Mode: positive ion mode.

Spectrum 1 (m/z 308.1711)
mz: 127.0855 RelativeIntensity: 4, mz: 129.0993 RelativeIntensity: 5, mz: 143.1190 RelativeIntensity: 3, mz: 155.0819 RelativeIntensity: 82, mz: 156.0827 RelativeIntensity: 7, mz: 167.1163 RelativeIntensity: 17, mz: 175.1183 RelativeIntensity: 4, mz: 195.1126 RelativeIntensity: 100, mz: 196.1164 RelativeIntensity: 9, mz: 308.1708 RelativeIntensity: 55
Best ion formula, uncertain: C13H26NO7+. This spectrum alone may not be enough to confirm it. Much of the strong signal is not assigned to this ion. Eluted at 2.2 min.

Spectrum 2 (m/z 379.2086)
mz: 127.0845 RelativeIntensity: 18, mz: 152.0820 RelativeIntensity: 18 ion: C7H10N3O+, mz: 154.0971 RelativeIntensity: 27 ion: C7H12N3O+, mz: 166.0855 RelativeIntensity: 30, mz: 169.1080 RelativeIntensity: 39 ion: C7H13N4O+, mz: 197.1021 RelativeIntensity: 21, mz: 215.1150 RelativeIntensity: 55 ion: C8H15N4O3+ loss of C9H12N2O, mz: 232.1396 RelativeIntensity: 100 ion: C8H18N5O3+ loss of C9H9NO, mz: 362.1776 RelativeIntensity: 52, mz: 379.2069 RelativeIntensity: 92 ion: precursor
[M+H]+ of C17H26N6O4; probably Arg-Gly-Phe, NC(N)=NCCCC(N)C(=O)NCC(=O)NC(Cc1ccccc1)C(=O)O or a near isomer. Class: Polypeptides. Eluted at 2.3 min.
Candidates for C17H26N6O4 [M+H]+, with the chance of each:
Arg-Gly-Phe, NC(N)=NCCCC(N)C(=O)NCC(=O)NC(Cc1ccccc1)C(=O)O 0.70
something else 0.30

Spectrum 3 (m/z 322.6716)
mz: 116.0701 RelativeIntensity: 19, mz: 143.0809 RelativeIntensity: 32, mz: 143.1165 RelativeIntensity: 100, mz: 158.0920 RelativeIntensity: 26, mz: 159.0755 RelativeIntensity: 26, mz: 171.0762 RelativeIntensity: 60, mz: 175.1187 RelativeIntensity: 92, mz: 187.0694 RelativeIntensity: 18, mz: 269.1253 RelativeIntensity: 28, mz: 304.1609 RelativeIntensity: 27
Small ions: 116.0701 C5H10NO2+. Eluted at 2.4 min.

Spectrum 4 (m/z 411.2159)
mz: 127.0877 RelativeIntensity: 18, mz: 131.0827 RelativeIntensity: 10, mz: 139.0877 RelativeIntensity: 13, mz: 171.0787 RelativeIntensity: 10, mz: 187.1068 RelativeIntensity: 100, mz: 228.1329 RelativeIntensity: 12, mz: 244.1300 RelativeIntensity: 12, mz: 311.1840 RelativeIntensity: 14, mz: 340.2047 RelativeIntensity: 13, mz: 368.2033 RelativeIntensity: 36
Best ion formula, uncertain: C25H31O5+. Much of the strong signal is not assigned to this ion. Eluted at 2.4 min.

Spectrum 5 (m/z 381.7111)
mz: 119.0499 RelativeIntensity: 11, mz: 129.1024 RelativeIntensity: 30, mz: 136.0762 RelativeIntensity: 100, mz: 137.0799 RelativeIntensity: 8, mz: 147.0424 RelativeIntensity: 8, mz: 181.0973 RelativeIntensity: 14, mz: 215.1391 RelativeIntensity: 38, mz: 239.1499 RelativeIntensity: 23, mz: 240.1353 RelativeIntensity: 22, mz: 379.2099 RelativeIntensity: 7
Small ions: 136.0762 C8H10NO+, 129.1024 C6H13N2O+. Eluted at 2.4 min.

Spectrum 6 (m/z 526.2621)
mz: 110.0713 RelativeIntensity: 60 ion: C5H8N3+, mz: 209.1058 RelativeIntensity: 22 ion: C11H15NO3+•, mz: 227.1142 RelativeIntensity: 100 ion: C9H15N4O3+, mz: 244.1646 RelativeIntensity: 18, mz: 341.2205 RelativeIntensity: 25, mz: 391.2054 RelativeIntensity: 24 ion: C15H29N5O7+•, mz: 409.2156 RelativeIntensity: 22, mz: 437.2136 RelativeIntensity: 20 ion: C19H29N6O6+ loss of C3H7NO2, mz: 508.2489 RelativeIntensity: 19, mz: 526.2620 RelativeIntensity: 25 ion: precursor
[M+H]+ of C22H35N7O8; a weak lead is CC(C)CC(NC(=O)CNC(=O)C(N)CCC(=O)O)C(=O)NC(Cc1cnc[nH]1)C(=O)NC(C)C(=O)O or something close to it. Eluted at 2.6 min.
Candidates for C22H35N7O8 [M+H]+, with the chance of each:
CC(C)CC(NC(=O)CNC(=O)C(N)CCC(=O)O)C(=O)NC(Cc1cnc[nH]1)C(=O)NC(C)C(=O)O 0.24
CCC(C)C(NC(=O)CNC(=O)C(N)CCC(=O)O)C(=O)NC(Cc1cnc[nH]1)C(=O)NC(C)C(=O)O (in silico) 0.03
something else 0.73

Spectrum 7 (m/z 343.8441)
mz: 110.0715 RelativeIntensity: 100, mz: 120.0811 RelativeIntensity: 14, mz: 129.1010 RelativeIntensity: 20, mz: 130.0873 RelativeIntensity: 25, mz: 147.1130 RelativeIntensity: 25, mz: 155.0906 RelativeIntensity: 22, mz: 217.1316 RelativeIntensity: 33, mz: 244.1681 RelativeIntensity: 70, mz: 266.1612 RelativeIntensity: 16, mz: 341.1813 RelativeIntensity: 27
Small ions: 120.0811 C8H10N+. Eluted at 2.7 min.

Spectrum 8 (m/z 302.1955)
mz: 102.0912 RelativeIntensity: 92 ion: C5H12NO+, mz: 110.0731 RelativeIntensity: 14, mz: 123.1174 RelativeIntensity: 37 ion: C9H15+ loss of C6H13NO5, mz: 129.1020 RelativeIntensity: 9, mz: 156.0771 RelativeIntensity: 22, mz: 175.0852 RelativeIntensity: 8, mz: 181.0968 RelativeIntensity: 13, mz: 183.1497 RelativeIntensity: 20, mz: 231.1251 RelativeIntensity: 9, mz: 302.1978 RelativeIntensity: 100 ion: precursor
Best ion formula, uncertain: C15H28NO5+. Eluted at 2.8 min.

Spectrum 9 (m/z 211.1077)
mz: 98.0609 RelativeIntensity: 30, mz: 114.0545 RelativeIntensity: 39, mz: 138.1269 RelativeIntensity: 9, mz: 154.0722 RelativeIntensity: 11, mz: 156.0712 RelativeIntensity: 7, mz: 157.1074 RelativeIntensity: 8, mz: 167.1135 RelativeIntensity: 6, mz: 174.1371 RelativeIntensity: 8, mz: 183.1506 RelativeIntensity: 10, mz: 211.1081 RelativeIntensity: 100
Best ion formula, uncertain: C10H15N2O3+. Eluted at 2.9 min.

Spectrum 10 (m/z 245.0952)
mz: 110.0730 RelativeIntensity: 2, mz: 125.0712 RelativeIntensity: 25 ion: C6H9N2O+ loss of C4H8O2S, mz: 153.1044 RelativeIntensity: 7, mz: 170.0587 RelativeIntensity: 3, mz: 181.0974 RelativeIntensity: 100 ion: C9H13N2O2+ loss of CH4OS, mz: 182.0991 RelativeIntensity: 12
[M+H]+ of C10H16N2O3S; a weak lead is Cyclo(L-Pro-OMet), C[S+]([O-])CCC1NC(=O)C2CCCN2C1=O or something close to it. Eluted at 2.9 min.
Candidates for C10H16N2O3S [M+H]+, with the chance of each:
Cyclo(L-Pro-OMet), C[S+]([O-])CCC1NC(=O)C2CCCN2C1=O 0.63
something else 0.37

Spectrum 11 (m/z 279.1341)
mz: 112.0850 RelativeIntensity: 6, mz: 114.0591 RelativeIntensity: 5, mz: 116.0702 RelativeIntensity: 13 ion: C5H10NO2+ loss of C9H9NO2, mz: 119.0505 RelativeIntensity: 16, mz: 120.0813 RelativeIntensity: 21 ion: C8H10N+ loss of C6H9NO4, mz: 136.0755 RelativeIntensity: 100 ion: C8H10NO+ loss of C6H9NO3, mz: 137.0755 RelativeIntensity: 9, mz: 140.0830 RelativeIntensity: 5, mz: 186.1328 RelativeIntensity: 6, mz: 214.1275 RelativeIntensity: 5
Ion C14H19N2O4+, likely [M+H]+ of C14H18N2O4; structure open. Class: Carboxylic acids and derivatives. A better scan would help confirm this. Eluted at 2.9 min.

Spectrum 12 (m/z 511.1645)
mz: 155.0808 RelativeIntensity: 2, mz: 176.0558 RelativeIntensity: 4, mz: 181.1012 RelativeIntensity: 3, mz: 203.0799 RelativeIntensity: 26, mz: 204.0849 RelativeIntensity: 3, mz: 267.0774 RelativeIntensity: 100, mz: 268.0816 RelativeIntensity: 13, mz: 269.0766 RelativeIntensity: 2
Best ion formula, uncertain: C20H32N4NaO6S2+. Class: Carboxylic acids and derivatives. Eluted at 2.9 min.

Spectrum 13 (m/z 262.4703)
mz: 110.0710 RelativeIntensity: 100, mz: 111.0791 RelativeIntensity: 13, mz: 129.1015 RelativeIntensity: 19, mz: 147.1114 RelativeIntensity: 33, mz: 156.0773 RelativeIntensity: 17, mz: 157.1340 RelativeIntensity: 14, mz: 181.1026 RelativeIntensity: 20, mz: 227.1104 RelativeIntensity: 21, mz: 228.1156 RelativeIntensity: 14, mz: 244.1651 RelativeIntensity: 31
No confident match or formula. Eluted at 3.0 min.

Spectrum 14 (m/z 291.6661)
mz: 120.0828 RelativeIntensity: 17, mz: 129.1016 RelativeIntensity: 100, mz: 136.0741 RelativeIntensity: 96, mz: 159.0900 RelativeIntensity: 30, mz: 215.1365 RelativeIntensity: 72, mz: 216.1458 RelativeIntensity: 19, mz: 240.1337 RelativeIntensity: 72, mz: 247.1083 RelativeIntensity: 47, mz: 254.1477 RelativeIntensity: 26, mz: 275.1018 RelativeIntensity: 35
Unknown. Eluted at 3.0 min.

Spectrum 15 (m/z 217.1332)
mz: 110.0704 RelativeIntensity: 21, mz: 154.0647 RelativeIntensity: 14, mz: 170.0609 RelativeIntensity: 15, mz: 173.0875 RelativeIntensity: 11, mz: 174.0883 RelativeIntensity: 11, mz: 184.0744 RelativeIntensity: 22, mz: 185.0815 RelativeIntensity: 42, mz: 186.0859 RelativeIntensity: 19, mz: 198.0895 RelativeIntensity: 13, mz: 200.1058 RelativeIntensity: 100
Composition C13H17N2O+; not identified further. A better scan would help confirm this. Much of the strong signal is not assigned to this ion. Eluted at 3.0 min.

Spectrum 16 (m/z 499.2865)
mz: 127.0866 RelativeIntensity: 12 ion: C6H11N2O+, mz: 147.0761 RelativeIntensity: 21 ion: C5H11N2O3+, mz: 155.0827 RelativeIntensity: 53, mz: 171.0738 RelativeIntensity: 13, mz: 187.1085 RelativeIntensity: 9 ion: C8H15N2O3+, mz: 226.1158 RelativeIntensity: 9, mz: 244.1282 RelativeIntensity: 100, mz: 245.1305 RelativeIntensity: 25, mz: 301.1495 RelativeIntensity: 35 ion: C12H21N4O5+ loss of C10H18N2O2, mz: 400.2158 RelativeIntensity: 13
Ion C22H39N6O7+, likely [M+H]+ of C22H38N6O7; structure open. Class: Polypeptides. Eluted at 3.1 min.
Candidates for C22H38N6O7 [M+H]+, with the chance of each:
CC(C)C(N)C(=O)NC(C(=O)NCC(=O)N1CCCC1C(=O)NC(CCC(N)=O)C(=O)O)C(C)C (in silico) 0.17
something else 0.83

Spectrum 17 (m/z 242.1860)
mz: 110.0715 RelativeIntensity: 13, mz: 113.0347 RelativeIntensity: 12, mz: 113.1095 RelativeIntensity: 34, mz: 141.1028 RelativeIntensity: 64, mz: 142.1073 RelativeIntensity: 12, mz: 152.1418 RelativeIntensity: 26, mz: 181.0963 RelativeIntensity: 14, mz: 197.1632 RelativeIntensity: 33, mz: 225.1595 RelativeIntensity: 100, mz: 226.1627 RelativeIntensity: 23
Losses from the precursor: NH3 to 225.1595. Small ions: 141.1028 C7H13N2O+, 113.0347 C4H5N2O2+. Eluted at 3.1 min.

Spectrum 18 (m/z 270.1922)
mz: 98.0607 RelativeIntensity: 10 ion: C5H8NO+ loss of C7H16N4O, mz: 138.1275 RelativeIntensity: 5 ion: C9H16N+ loss of C3H8N4O2, mz: 141.1025 RelativeIntensity: 7 ion: C7H13N2O+ loss of C5H11N3O, mz: 166.1225 RelativeIntensity: 7 ion: C10H16NO+ loss of C2H8N4O, mz: 183.1489 RelativeIntensity: 64 ion: C10H19N2O+ loss of C2H5N3O, mz: 184.1523 RelativeIntensity: 8, mz: 211.1440 RelativeIntensity: 100 ion: C11H19N2O2+ loss of CH5N3, mz: 212.1471 RelativeIntensity: 13, mz: 253.1661 RelativeIntensity: 5 ion: C12H21N4O2+ loss of NH3, mz: 270.1922 RelativeIntensity: 16 ion: precursor
[M+H]+ of C12H23N5O2; a weak lead is cyclo(L-Leu-Arg), CC(C)CC1NC(=O)C(CCCNC(=N)N)NC1=O or something close to it. Class: Carboxylic acids and derivatives. Eluted at 3.2 min.
Candidates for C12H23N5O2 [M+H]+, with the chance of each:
cyclo(L-Leu-Arg), CC(C)CC1NC(=O)C(CCCNC(=N)N)NC1=O 0.36
CCC(C)C1NC(=O)C(CCCNC(=N)N)NC1=O (in silico) 0.08
something else 0.56

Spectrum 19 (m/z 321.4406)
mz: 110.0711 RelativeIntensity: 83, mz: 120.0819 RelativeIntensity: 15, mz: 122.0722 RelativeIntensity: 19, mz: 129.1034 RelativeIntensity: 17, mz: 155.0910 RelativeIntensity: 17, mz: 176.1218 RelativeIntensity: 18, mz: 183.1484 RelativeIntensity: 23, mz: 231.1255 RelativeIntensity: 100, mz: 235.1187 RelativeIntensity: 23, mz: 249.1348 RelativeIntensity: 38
Small ions: 110.0711 C5H8N3+. Eluted at 3.2 min.

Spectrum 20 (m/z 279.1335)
mz: 103.0534 RelativeIntensity: 8 ion: C8H7+ loss of C6H12N2O4, mz: 116.0707 RelativeIntensity: 29 ion: C5H10NO2+ loss of C9H9NO2, mz: 118.0641 RelativeIntensity: 10, mz: 119.0488 RelativeIntensity: 28 ion: C8H7O+ loss of C6H12N2O3, mz: 120.0810 RelativeIntensity: 30 ion: C8H10N+ loss of C6H9NO4, mz: 129.1036 RelativeIntensity: 8, mz: 136.0760 RelativeIntensity: 100 ion: C8H10NO+ loss of C6H9NO3, mz: 137.0807 RelativeIntensity: 13, mz: 146.0602 RelativeIntensity: 28 ion: C9H8NO+ loss of C5H11NO3, mz: 175.1206 RelativeIntensity: 12
[M+H]+ of C14H18N2O4; a weak lead is tyrosyl-proline, NC(Cc1ccc(O)cc1)C(=O)N1CCCC1C(=O)O or something close to it. Class: Carboxylic acids and derivatives. Eluted at 3.3 min.
Candidates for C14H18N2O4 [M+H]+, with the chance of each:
tyrosyl-proline, NC(Cc1ccc(O)cc1)C(=O)N1CCCC1C(=O)O 0.49
something else 0.51

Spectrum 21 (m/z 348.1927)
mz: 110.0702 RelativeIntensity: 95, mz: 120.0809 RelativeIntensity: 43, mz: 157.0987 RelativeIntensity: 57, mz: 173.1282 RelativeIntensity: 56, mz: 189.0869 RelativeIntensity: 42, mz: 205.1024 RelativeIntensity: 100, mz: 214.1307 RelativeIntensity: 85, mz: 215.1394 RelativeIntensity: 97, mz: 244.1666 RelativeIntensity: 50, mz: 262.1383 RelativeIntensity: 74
Small ions: 120.0809 C8H10N+. Eluted at 3.3 min.

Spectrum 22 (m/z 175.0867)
mz: 102.0458 RelativeIntensity: 4, mz: 103.0532 RelativeIntensity: 9, mz: 110.0734 RelativeIntensity: 3, mz: 118.0642 RelativeIntensity: 9, mz: 130.0658 RelativeIntensity: 100 ion: C9H8N+ loss of CH3NO, mz: 131.0680 RelativeIntensity: 7, mz: 140.0461 RelativeIntensity: 10, mz: 156.0699 RelativeIntensity: 11, mz: 157.0759 RelativeIntensity: 27 ion: C10H9N2+ loss of H2O, mz: 158.0746 RelativeIntensity: 3
Ion C10H11N2O+, likely [M+H]+ of C10H10N2O; structure open. A better scan would help confirm this. Eluted at 3.4 min.
Candidates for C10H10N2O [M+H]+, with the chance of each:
2-amino-1-(1H-indol-3-yl)ethanone, NCC(=O)c1c[nH]c2ccccc12 0.31
something else 0.69

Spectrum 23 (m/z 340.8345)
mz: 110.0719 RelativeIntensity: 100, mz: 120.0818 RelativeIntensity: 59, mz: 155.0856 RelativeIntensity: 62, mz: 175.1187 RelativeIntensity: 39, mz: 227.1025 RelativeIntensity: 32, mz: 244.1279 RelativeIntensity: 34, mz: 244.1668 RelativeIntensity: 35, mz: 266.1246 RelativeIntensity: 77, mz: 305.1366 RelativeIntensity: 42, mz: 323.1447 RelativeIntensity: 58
Unknown. Eluted at 3.4 min.

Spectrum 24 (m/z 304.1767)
mz: 98.0608 RelativeIntensity: 8 ion: C5H8NO+, mz: 120.0806 RelativeIntensity: 8 ion: C8H10N+ loss of C7H12N4O2, mz: 172.1115 RelativeIntensity: 6 ion: C12H14N+ loss of C3H8N4O2, mz: 175.0861 RelativeIntensity: 9 ion: C10H11N2O+ loss of C5H11N3O, mz: 200.1074 RelativeIntensity: 14 ion: C13H14NO+ loss of C2H8N4O, mz: 217.1335 RelativeIntensity: 47 ion: C13H17N2O+ loss of C2H5N3O, mz: 218.1371 RelativeIntensity: 7, mz: 245.1281 RelativeIntensity: 100 ion: C14H17N2O2+ loss of CH5N3, mz: 246.1320 RelativeIntensity: 18, mz: 304.1767 RelativeIntensity: 21 ion: precursor
[M+H]+ of C15H21N5O2; probably N=C(N)NCCCC1NC(=O)C(Cc2ccccc2)NC1=O or a near isomer. Class: Carboxylic acids and derivatives. Eluted at 3.4 min.
Candidates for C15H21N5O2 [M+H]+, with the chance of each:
N=C(N)NCCCC1NC(=O)C(Cc2ccccc2)NC1=O 0.75
something else 0.25

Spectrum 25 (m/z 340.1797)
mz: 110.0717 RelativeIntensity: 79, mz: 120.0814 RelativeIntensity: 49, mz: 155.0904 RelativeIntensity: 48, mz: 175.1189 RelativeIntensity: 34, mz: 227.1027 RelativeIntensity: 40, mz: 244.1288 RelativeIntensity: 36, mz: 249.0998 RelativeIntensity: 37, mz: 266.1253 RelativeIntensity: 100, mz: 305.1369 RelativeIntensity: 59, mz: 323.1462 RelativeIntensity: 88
Small ions: 120.0814 C8H10N+. Eluted at 3.4 min.

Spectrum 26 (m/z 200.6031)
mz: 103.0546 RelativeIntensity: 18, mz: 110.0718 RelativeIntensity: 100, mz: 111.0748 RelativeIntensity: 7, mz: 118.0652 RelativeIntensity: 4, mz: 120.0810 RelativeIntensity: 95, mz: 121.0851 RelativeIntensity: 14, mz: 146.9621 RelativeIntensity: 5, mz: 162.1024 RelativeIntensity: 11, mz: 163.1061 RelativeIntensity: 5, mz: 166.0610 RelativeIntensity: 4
No confident match or formula. Eluted at 3.4 min.

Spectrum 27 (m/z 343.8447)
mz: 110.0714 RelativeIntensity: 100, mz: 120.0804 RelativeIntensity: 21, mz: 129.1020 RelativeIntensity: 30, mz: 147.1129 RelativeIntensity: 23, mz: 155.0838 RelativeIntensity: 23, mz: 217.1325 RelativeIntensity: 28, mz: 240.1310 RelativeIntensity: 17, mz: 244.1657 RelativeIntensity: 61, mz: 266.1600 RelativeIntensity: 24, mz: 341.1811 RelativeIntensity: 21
Small ions: 120.0804 C8H10N+, 110.0714 C5H8N3+. Eluted at 3.4 min.

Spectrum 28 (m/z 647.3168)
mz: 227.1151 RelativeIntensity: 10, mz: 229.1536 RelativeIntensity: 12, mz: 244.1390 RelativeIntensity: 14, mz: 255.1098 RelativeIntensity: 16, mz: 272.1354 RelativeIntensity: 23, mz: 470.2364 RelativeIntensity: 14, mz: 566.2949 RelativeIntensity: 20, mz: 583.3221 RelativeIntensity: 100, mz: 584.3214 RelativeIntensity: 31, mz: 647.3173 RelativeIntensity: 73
Best ion formula, uncertain: C26H47N8O9S+. Eluted at 3.4 min.

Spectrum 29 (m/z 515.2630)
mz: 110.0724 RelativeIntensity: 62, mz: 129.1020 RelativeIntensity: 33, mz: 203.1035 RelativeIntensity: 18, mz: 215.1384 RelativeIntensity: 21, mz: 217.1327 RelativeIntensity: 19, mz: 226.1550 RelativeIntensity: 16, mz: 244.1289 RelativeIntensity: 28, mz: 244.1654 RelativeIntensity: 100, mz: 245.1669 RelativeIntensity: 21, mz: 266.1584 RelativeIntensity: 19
Unknown. Eluted at 3.4 min.

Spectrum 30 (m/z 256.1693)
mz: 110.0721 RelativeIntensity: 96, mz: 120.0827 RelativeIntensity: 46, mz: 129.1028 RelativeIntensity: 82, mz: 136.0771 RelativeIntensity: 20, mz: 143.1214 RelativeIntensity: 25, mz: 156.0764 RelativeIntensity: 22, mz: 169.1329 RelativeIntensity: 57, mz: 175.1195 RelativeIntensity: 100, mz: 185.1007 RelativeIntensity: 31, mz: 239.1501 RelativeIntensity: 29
No confident match or formula. Eluted at 3.5 min.

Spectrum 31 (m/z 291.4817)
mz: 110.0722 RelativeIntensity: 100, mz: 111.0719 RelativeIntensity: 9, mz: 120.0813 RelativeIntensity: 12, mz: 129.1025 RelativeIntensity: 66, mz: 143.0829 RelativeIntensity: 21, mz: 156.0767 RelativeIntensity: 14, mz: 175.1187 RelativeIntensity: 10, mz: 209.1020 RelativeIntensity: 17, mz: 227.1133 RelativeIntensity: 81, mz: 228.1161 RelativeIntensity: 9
No annotation. Eluted at 3.5 min.

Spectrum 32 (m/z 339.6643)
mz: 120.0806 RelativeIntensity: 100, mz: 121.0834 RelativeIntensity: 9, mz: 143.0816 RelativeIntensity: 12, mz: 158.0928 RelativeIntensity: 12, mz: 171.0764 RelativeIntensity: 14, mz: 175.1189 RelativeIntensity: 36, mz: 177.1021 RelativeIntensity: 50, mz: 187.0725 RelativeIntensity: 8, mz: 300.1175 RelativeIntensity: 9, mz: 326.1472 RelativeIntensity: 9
Small ions: 120.0806 C8H10N+. Eluted at 3.5 min.

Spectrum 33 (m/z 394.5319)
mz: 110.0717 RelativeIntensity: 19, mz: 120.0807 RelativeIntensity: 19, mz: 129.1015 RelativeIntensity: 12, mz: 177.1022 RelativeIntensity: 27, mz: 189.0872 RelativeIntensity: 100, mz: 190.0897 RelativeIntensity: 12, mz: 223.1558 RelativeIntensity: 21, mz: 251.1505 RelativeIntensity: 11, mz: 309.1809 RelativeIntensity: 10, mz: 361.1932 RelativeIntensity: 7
Small ions: 120.0807 C8H10N+. Eluted at 3.5 min.

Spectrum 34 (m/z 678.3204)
mz: 171.0757 RelativeIntensity: 8 ion: C7H11N2O3+, mz: 175.1187 RelativeIntensity: 18 ion: C6H15N4O2+, mz: 177.1035 RelativeIntensity: 6, mz: 244.1287 RelativeIntensity: 8 ion: C10H18N3O4+, mz: 300.1179 RelativeIntensity: 11, mz: 317.1445 RelativeIntensity: 6, mz: 457.2047 RelativeIntensity: 31 ion: C18H29N6O8+, mz: 458.2043 RelativeIntensity: 8, mz: 474.2281 RelativeIntensity: 7 ion: C13H32N9O10+, mz: 678.3191 RelativeIntensity: 100 ion: precursor
Best ion formula, uncertain: C29H44N9O10+. A better scan would help confirm this. Eluted at 3.5 min.

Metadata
Sample origin: Cutibacterium acnes
Acquired on: maXis
Study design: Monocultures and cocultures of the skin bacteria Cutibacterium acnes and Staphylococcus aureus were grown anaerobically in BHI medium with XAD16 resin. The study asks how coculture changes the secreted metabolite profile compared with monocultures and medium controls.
Sample metadata: material: culture XAD16 extract; treatment: monoculture; medium: BHI with XAD16; setting: anaerobic; extract: methanol-water (4:1); method: C18 reversed phase, maXis Q-TOF, ESI positive; strain: KPA171202
Project: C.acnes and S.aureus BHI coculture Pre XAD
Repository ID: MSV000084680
